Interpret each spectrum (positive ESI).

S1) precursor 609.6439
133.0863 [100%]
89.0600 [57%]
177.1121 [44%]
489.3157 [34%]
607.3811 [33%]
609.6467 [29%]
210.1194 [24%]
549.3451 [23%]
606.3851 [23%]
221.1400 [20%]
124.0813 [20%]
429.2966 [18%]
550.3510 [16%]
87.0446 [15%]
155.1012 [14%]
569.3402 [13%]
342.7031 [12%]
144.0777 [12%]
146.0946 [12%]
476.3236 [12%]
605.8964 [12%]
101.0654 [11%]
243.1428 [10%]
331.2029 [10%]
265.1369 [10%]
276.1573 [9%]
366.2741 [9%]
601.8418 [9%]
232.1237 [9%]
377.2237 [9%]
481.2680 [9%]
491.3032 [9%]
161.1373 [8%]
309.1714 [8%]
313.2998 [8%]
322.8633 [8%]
By mass alone: 89.0600 C4H9O2+, 87.0446 C4H7O2+. Possible markers: 89.0600 (polyethylene glycol unit). Eluted at 389 s.

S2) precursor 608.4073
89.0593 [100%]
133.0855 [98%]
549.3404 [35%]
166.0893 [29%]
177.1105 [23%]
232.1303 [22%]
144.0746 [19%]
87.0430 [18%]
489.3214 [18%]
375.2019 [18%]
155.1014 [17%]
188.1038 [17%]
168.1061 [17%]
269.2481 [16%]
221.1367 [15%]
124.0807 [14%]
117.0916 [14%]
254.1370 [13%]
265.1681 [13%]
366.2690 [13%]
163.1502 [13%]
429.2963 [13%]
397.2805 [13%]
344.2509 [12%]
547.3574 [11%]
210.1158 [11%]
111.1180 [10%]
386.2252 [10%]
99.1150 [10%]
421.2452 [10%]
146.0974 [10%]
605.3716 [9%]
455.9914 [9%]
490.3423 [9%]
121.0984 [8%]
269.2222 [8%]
By mass alone: 117.0916 C6H13O2+, 89.0593 C4H9O2+, 87.0430 C4H7O2+. Possible markers: 89.0593 (polyethylene glycol unit). Eluted at 389 s.

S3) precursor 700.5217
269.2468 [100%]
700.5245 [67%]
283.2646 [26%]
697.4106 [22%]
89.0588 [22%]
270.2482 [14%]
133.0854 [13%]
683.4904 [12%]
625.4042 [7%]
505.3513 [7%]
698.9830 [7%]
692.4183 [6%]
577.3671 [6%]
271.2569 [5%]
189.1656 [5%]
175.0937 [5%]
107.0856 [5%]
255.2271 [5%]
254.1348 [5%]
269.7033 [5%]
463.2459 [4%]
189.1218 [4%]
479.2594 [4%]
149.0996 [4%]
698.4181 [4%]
By mass alone: 107.0856 C8H11+, 89.0588 C4H9O2+. Possible markers: 89.0588 (polyethylene glycol unit). Eluted at 389 s.

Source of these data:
Organism: Homo sapiens
Acquired on: maXis
Study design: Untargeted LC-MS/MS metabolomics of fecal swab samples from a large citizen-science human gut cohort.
Material: feces
Extract: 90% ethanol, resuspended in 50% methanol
Clinical group: unhealthy (not otherwise specified)
Data set: AmericanGut3K dataset
Accession: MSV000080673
